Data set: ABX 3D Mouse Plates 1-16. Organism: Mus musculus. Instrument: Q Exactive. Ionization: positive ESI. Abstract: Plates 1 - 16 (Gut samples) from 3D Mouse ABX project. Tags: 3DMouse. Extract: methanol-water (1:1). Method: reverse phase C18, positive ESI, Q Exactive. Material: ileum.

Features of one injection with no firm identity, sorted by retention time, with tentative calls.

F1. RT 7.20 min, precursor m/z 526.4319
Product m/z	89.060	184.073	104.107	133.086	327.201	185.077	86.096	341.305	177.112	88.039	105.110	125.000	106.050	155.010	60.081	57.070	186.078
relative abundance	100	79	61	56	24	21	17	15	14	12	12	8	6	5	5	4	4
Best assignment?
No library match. Formula: undetermined. Small ions: 133.086 C6H13O3+, 106.050 C3H8NO3+, 104.107 C5H14NO+, 89.060 C4H9O2+, 88.039 C3H6NO2+, 86.096 C5H12N+, 60.081 C3H10N+. Commonly read as 133.086 (polyethylene glycol unit), 104.107 (choline), 89.060 (polyethylene glycol unit), though other structures fit.

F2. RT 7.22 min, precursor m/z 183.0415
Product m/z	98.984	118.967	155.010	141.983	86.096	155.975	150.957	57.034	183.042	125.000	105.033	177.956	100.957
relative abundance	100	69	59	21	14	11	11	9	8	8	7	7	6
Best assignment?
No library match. Formula: undetermined. Losses from the precursor: C2H4 to 155.010. Small ions: 57.034 C3H5O+.

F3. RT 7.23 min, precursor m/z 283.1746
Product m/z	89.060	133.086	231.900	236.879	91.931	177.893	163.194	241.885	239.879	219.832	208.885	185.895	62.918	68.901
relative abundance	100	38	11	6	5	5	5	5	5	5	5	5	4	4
assignment	C4H9O2+	C6H13O3+	-	-	-	-	-	-	-	-	-	-	-	-
What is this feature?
[M+H]+ of C12H26O7; best candidate, uncertain: Hexaethylene glycol, OCCOCCOCCOCCOCCOCCO. Likely class: Organooxygen compounds. A better scan would help confirm this.
Candidates for C12H26O7 [M+H]+, with the chance of each: 0.58 Hexaethylene glycol, OCCOCCOCCOCCOCCOCCO; 0.42 not listed

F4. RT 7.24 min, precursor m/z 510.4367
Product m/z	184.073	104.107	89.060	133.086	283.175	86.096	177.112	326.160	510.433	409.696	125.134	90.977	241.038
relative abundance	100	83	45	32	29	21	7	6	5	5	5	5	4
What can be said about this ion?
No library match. Formula: undetermined. Small ions: 133.086 C6H13O3+, 104.107 C5H14NO+, 89.060 C4H9O2+, 86.096 C5H12N+. Commonly read as 133.086 (polyethylene glycol unit), 104.107 (choline), 89.060 (polyethylene glycol unit), though other structures fit.

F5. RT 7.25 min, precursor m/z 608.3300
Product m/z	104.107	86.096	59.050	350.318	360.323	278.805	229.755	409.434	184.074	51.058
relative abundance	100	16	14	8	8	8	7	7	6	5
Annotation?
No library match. Formula candidates: C32H47N3NaO7+, score 0.25. Small ions: 104.107 C5H14NO+, 86.096 C5H12N+, 59.050 C3H7O+. Commonly read as 104.107 (choline), though other structures fit.

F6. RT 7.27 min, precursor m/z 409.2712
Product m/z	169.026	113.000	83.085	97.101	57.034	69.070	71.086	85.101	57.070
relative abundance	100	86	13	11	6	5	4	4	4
assignment	C4H10O5P+	CH6O4P+	C6H11+	C7H13+	C3H5O+	C5H9+	C5H11+	C6H13+	C4H9+
Annotation?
C20H42O6P+; most likely C20H41O6P as [M+H]+. No structure assigned.
Candidates for C20H41O6P [M+H]+, with the chance of each: 0.19 CCCCCCCCCCCCCCCC1OCC(COP(=O)(O)OC)O1 (in silico); 0.81 not listed

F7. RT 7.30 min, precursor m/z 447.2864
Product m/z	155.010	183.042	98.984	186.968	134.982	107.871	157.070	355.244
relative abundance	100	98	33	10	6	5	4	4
assignment	C3H8O5P+	C5H12O5P+	H4O4P+	-	-	-	-	-
What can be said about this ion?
Ion formula probably C23H44O6P+. This ion alone may not settle the call.

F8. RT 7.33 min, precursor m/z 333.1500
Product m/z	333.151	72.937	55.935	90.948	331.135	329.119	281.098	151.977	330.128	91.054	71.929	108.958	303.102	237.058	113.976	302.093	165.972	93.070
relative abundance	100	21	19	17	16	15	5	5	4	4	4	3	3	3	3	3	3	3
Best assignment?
Probably not a sample metabolite as such: iron adduct ion, FeC16H27N3O+.
